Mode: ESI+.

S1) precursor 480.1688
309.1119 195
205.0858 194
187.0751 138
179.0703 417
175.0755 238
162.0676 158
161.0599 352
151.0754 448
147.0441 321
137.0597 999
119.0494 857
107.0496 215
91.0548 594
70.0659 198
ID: Likely formula C23H29NO8S ([M+H]+, ion C23H30NO8S+). Energy setting: 27.5.
Structure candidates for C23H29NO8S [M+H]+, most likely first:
0.16 COc1cc(C(SCC(N)C(=O)O)C(CO)Oc2ccc(C=CCO)cc2OC)ccc1O (in silico)
0.84 other
Assigned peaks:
205.0858 C12H13O3+
187.0751 C12H11O2+
179.0703 C10H11O3+
175.0755 C11H11O2+
162.0676 C10H10O2+•
161.0599 C10H9O2+
151.0754 C9H11O2+
147.0441 C9H7O2+
137.0597 C8H9O2+
119.0494 C8H7O+
107.0496 C7H7O+
91.0548 C7H7+
70.0659 C4H8N+

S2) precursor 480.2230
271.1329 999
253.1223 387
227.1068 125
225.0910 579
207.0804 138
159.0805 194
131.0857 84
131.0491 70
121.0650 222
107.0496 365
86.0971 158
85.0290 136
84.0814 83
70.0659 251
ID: Best ion formula, uncertain: C24H34NO9+. Energy setting: 27.5.
Assigned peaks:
271.1329 C17H19O3+
253.1223 C17H17O2+
227.1068 C15H15O2+
225.0910 C15H13O2+
207.0804 C15H11O+
159.0805 C11H11O+
131.0857 C10H11+
131.0491 C9H7O+
121.0650 C8H9O+
107.0496 C7H7O+
85.0290 C4H5O2+

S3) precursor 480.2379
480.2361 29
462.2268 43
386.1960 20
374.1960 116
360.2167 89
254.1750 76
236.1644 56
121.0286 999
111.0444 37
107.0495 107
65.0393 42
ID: Best ion formula, uncertain: C28H34NO6+. Energy setting: 27.5.
Assigned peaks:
480.2361 precursor
254.1750 C14H24NO3+
236.1644 C14H22NO2+
121.0286 C7H5O2+
107.0495 C7H7O+
65.0393 C5H5+

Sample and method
Source given for the study: Cucurbita moschata
Mass spectrometer: Q Exactive
Dataset: Reference metabolome of Cucurbita moschata, several tissues, redundant spectra removed
